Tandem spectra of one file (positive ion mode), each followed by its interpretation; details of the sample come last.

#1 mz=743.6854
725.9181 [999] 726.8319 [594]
Best ion formula, uncertain: C47H92NaO4+. This ion alone may not settle the call. RT = 72.6 min

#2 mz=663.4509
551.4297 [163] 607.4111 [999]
Ion formula C42H64O4P+; adduct and structure open. This scan alone may not settle the call. RT = 73.4 min

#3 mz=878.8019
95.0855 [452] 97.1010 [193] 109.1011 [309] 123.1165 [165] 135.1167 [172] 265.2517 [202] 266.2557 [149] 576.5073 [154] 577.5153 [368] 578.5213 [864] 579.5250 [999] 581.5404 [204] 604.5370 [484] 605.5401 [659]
Best ion formula, uncertain: C55H106NO6+. What was isolated is the M+2 isotope of that ion. RT = 71.6 min

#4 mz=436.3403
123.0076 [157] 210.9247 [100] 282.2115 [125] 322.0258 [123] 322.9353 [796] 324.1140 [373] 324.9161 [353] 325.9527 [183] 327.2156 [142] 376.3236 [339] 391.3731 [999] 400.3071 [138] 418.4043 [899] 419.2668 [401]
Best ion formula, uncertain: C26H46NO4+. Much of the strong signal is not assigned to this ion. RT = 73.3 min

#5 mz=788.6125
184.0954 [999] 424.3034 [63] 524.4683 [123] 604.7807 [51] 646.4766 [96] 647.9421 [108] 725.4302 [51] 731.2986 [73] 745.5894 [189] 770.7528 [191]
Best ion formula, uncertain: C44H87NO8P+. RT = 72.4 min

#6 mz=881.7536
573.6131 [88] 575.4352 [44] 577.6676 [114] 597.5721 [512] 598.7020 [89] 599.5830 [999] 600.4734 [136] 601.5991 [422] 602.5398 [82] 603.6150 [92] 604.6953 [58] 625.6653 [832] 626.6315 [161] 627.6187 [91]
Ion formula C55H102NaO6+; adduct and structure open. This scan alone may not settle the call. RT = 71.7 min

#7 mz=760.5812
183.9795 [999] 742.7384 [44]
Likely the lipid PC 34:1 (C42H82NO8P, [M+H]+). RT = 72.9 min

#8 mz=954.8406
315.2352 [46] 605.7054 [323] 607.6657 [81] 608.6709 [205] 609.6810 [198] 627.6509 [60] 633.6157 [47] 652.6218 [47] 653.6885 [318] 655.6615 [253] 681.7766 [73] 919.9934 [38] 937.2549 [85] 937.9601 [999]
Ion formula C61H112NO6+; adduct and structure open. This scan alone may not settle the call. RT = 72.0 min

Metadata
Species: Mus musculus
Mass spectrometer: LTQ Orbitrap Velos
Study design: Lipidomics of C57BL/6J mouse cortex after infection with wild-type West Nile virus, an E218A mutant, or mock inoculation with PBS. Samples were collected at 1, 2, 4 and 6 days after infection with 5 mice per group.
Treatment: West Nile virus E218A mutant
Material: brain cortex
Time: 4 days
Method: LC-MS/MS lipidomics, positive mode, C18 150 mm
Strain: C57BL/6J
Extract: MPLEx chloroform/methanol, lipid phase
Dataset: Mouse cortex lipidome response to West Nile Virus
